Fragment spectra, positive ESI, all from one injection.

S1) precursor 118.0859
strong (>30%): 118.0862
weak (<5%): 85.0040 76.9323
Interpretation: Best ion formula, uncertain: C5H12NO2+. This scan alone may not settle the call. Observed at 11.0 min.

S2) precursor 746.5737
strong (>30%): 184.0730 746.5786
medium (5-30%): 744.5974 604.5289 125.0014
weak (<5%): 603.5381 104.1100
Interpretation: Ion C41H81NO8P+, likely [M+H]+ of C41H80NO8P; structure open. Estimated probability 0.77. Observed at 11.0 min.
Fragment ions: m/z 604.5289 C38H70NO4+ (C3H11O4P lost) | m/z 603.5381 C39H71O4+ (C2H10NO4P lost) | m/z 184.0730 C5H15NO4P+

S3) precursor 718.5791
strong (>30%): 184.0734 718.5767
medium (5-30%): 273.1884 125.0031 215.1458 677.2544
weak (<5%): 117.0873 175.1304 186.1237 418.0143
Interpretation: A weak lead: PC O-32:1, C40H80NO7P, [M+H]+. Estimated probability 0.57. Observed at 11.2 min.
Fragment ions: m/z 718.5767 C40H81NO7P+ (precursor) | m/z 184.0734 C5H15NO4P+

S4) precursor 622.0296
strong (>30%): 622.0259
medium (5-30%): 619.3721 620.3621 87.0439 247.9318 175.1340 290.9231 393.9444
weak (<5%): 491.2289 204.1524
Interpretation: No confident formula. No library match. Observed at 11.3 min.

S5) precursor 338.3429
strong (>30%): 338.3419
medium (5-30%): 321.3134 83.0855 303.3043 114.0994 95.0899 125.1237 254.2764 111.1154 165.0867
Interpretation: Best ion formula, uncertain: C22H44NO+. Observed at 11.3 min.

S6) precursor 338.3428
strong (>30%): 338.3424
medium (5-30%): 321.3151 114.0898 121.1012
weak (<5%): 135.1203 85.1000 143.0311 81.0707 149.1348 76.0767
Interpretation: Best ion formula, uncertain: C22H44NO+. Observed at 11.3 min.

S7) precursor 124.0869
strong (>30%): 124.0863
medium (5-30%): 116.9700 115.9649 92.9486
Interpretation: Best ion formula, uncertain: C6H10N3+. Observed at 11.3 min.

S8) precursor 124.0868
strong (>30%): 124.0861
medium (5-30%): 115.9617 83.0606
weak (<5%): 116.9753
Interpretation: Best ion formula, uncertain: C6H10N3+. This scan alone may not settle the call. Observed at 11.3 min.

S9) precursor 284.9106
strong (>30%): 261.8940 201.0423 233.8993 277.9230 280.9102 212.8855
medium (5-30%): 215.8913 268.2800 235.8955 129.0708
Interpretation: No confident formula. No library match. Observed at 11.3 min.

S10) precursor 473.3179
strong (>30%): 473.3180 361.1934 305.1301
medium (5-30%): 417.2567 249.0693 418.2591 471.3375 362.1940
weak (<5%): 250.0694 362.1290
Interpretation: Ion C29H46O3P+, likely [M+H]+ of C29H45O3P; structure open. Estimated probability 0.89. Observed at 11.4 min.
Structure candidates for C29H45O3P [M+H]+, most likely first: CC(C)(C)c1ccc(OP(C)(=O)Oc2ccc(C(C)(C)C)cc2C(C)(C)C)c(C(C)(C)C)c1 (0.25) | bis(2,4-ditert-butylphenyl) methyl phosphite, COP(Oc1ccc(C(C)(C)C)cc1C(C)(C)C)Oc1ccc(C(C)(C)C)cc1C(C)(C)C (0.14) | Cc1cc(C(C)(C)C)c(OP(O)Oc2ccc(C(C)(C)C)cc2C(C)(C)C)c(C(C)(C)C)c1 (0.11) | something else (0.50)
Fragment ions: m/z 473.3180 C29H46O3P+ (precursor) | m/z 417.2567 C25H38O3P+ (C4H8 lost) | m/z 361.1934 C21H30O3P+ (C8H16 lost) | m/z 305.1301 C17H22O3P+ (C12H24 lost)

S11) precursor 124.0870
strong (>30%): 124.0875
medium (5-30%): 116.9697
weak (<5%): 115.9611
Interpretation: Best ion formula, uncertain: C6H10N3+. Observed at 11.4 min.

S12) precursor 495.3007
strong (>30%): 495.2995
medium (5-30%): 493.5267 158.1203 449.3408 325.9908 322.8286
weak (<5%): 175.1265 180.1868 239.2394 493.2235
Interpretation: Composition C29H45NaO3P+; not identified further. Another ion of the same compound would help confirm this. Observed at 11.5 min.

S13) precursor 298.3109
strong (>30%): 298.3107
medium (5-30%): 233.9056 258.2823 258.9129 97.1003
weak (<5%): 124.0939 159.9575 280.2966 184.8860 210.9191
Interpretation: Best ion formula, uncertain: C19H40NO+. Observed at 11.7 min.

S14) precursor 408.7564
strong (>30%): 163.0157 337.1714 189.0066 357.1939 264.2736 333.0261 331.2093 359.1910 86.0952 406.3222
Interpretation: No confident formula. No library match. Observed at 11.7 min.

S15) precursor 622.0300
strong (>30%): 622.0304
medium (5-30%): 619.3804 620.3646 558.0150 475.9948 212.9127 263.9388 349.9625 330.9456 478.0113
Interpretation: Losses from the precursor: CH2O2 + H2O to 558.0150. No confident formula. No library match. Observed at 11.8 min.

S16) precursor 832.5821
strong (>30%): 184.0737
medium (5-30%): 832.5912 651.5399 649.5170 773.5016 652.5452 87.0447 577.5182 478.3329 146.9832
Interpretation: Ion C48H83NO8P+, likely [M+H]+ of C48H82NO8P; structure open. Likely class: Glycerophospholipids. Estimated probability 0.89. Observed at 11.8 min.
Fragment ions: m/z 832.5912 C48H83NO8P+ (precursor) | m/z 577.5182 C37H69O4+ | m/z 184.0737 C5H15NO4P+ | m/z 146.9832 C4H4O4P+ | m/z 87.0447 C4H7O2+

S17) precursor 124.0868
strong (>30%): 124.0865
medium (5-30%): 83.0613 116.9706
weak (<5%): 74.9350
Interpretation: Best ion formula, uncertain: C6H10N3+. Observed at 12.0 min.

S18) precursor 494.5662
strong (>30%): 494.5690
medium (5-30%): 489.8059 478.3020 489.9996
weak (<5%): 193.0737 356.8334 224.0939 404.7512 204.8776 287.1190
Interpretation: Best ion formula, uncertain: C34H72N+. This scan alone may not settle the call. Observed at 12.3 min.

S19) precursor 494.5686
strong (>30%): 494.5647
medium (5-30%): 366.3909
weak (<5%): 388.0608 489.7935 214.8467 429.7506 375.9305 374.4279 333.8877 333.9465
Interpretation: Best ion formula, uncertain: C34H72N+. This scan alone may not settle the call. Observed at 12.3 min.

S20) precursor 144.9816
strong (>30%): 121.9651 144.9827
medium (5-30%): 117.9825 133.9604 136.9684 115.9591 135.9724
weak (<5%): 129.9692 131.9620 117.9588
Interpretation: Reads as inorganic or metal-containing ion. This scan alone may not settle the call. Estimated probability 0.74. Observed at 12.4 min.

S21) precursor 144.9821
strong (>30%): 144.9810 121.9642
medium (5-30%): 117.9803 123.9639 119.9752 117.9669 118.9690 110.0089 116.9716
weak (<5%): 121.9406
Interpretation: Reads as inorganic or metal-containing ion. Estimated probability 0.80. Observed at 12.5 min.

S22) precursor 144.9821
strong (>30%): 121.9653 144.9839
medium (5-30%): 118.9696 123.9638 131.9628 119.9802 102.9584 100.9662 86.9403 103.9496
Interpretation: Reads as inorganic or metal-containing ion. Estimated probability 0.80. Observed at 12.5 min.

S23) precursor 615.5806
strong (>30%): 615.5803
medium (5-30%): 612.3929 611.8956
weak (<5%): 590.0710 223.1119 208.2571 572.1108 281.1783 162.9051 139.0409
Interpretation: Best ion formula, uncertain: C38H76N2NaO2+. Another ion of the same compound would help confirm this. Observed at 12.6 min.

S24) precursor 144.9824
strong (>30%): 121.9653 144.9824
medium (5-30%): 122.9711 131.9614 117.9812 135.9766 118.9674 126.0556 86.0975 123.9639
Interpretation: Reads as inorganic or metal-containing ion. Estimated probability 0.80. Observed at 12.6 min.

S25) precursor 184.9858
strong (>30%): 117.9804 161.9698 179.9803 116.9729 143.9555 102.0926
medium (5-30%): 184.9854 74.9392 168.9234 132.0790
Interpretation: Reads as inorganic or metal-containing ion. Estimated probability 0.80. Observed at 12.6 min.

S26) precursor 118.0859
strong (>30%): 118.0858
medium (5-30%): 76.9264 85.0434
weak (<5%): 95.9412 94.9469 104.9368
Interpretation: Best ion formula, uncertain: C5H12NO2+. Observed at 12.7 min.

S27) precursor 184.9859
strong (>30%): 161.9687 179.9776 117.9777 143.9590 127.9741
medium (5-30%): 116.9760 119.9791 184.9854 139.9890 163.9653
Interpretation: Reads as inorganic or metal-containing ion. Estimated probability 0.80. Observed at 12.7 min.

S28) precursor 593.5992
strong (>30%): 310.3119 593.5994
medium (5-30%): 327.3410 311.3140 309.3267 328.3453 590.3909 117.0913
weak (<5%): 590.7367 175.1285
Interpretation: [M+H]+ of C38H76N2O2; a weak lead is CCCCCCCCCCCCCCCCCC(=O)NCCNC(=O)CCCCCCCCCCCCCCCCC or something close to it. This scan alone may not settle the call. Estimated probability 0.66. Observed at 12.7 min.
Structure candidates for C38H76N2O2 [M+H]+, most likely first: CCCCCCCCCCCCCCCCCC(=O)NCCNC(=O)CCCCCCCCCCCCCCCCC (0.66) | N-(2-aminoethyl)-N-octadecanoyloctadecanamide, CCCCCCCCCCCCCCCCCC(=O)N(CCN)C(=O)CCCCCCCCCCCCCCCCC (0.04) | something else (0.30)
Fragment ions: m/z 593.5994 C38H77N2O2+ (precursor) | m/z 310.3119 C20H40NO+ | m/z 309.3267 C20H41N2+ | m/z 117.0913 C6H13O2+

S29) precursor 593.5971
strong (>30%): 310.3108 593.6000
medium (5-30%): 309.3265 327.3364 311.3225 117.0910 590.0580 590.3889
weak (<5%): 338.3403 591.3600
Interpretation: [M+H]+ of C38H76N2O2; a weak lead is CCCCCCCCCCCCCCCCCC(=O)NCCNC(=O)CCCCCCCCCCCCCCCCC or something close to it. Estimated probability 0.69. Observed at 12.8 min.
Structure candidates for C38H76N2O2 [M+H]+, most likely first: CCCCCCCCCCCCCCCCCC(=O)NCCNC(=O)CCCCCCCCCCCCCCCCC (0.69) | CC(C)CCCCCCCCCCCCCCC(=O)NCCNC(=O)CCCCCCCCCCCCCCC(C)C (0.04) | something else (0.27)
Fragment ions: m/z 593.6000 C38H77N2O2+ (precursor) | m/z 338.3403 C22H44NO+ | m/z 327.3364 C20H43N2O+ | m/z 310.3108 C20H40NO+ | m/z 309.3265 C20H41N2+ | m/z 117.0910 C6H13O2+

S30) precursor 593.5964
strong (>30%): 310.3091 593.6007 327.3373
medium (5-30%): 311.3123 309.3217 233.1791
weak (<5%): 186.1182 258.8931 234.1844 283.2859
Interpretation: [M+H]+ of C38H76N2O2; a weak lead is CCCCCCCCCCCCCCCCCC(=O)NCCNC(=O)CCCCCCCCCCCCCCCCC or something close to it. This scan alone may not settle the call. Estimated probability 0.69. Observed at 12.8 min.
Structure candidates for C38H76N2O2 [M+H]+, most likely first: CCCCCCCCCCCCCCCCCC(=O)NCCNC(=O)CCCCCCCCCCCCCCCCC (0.69) | N-(2-aminoethyl)-N-octadecanoyloctadecanamide, CCCCCCCCCCCCCCCCCC(=O)N(CCN)C(=O)CCCCCCCCCCCCCCCCC (0.04) | something else (0.27)
Fragment ions: m/z 593.6007 C38H77N2O2+ (precursor) | m/z 327.3373 C20H43N2O+ | m/z 310.3091 C20H40NO+

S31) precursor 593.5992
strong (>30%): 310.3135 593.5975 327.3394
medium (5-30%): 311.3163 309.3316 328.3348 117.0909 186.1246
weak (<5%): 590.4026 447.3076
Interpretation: Composition C38H77N2O2+; not identified further. This scan alone may not settle the call. Observed at 12.8 min.

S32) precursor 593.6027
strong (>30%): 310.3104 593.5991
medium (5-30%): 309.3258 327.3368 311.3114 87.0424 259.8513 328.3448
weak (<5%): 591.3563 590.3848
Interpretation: [M+H]+ of C38H76N2O2; a weak lead is CCCCCCCCCCCCCCCCCC(=O)NCCNC(=O)CCCCCCCCCCCCCCCCC or something close to it. Estimated probability 0.61. Observed at 12.9 min.
Structure candidates for C38H76N2O2 [M+H]+, most likely first: CCCCCCCCCCCCCCCCCC(=O)NCCNC(=O)CCCCCCCCCCCCCCCCC (0.61) | something else (0.39)
Fragment ions: m/z 593.5991 C38H77N2O2+ (precursor) | m/z 327.3368 C20H43N2O+ | m/z 310.3104 C20H40NO+ | m/z 309.3258 C20H41N2+

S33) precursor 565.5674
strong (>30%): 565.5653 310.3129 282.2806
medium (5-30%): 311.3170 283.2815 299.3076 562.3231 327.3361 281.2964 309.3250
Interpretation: Best ion formula, uncertain: C36H73N2O2+. Observed at 12.9 min.

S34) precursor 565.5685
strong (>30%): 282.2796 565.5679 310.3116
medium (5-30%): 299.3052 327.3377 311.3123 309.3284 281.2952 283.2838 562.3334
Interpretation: [M+H]+ of C36H72N2O2; a weak lead is N-[2-(hexadecanoylamino)ethyl]octadecanamide, CCCCCCCCCCCCCCCCCC(=O)NCCNC(=O)CCCCCCCCCCCCCCC or something close to it. Estimated probability 0.55. Observed at 12.9 min.
Structure candidates for C36H72N2O2 [M+H]+, most likely first: N-[2-(hexadecanoylamino)ethyl]octadecanamide, CCCCCCCCCCCCCCCCCC(=O)NCCNC(=O)CCCCCCCCCCCCCCC (0.55) | something else (0.45)
Fragment ions: m/z 565.5679 C36H73N2O2+ (precursor) | m/z 327.3377 C20H43N2O+ | m/z 310.3116 C20H40NO+ | m/z 309.3284 C20H41N2+ | m/z 299.3052 C18H39N2O+ | m/z 282.2796 C18H36NO+ | m/z 281.2952 C18H37N2+

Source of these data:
Organism or sample type: Mus musculus
Instrument: maXis
Sample metadata: blank or medium control
Data set: CalTech murine model autism study
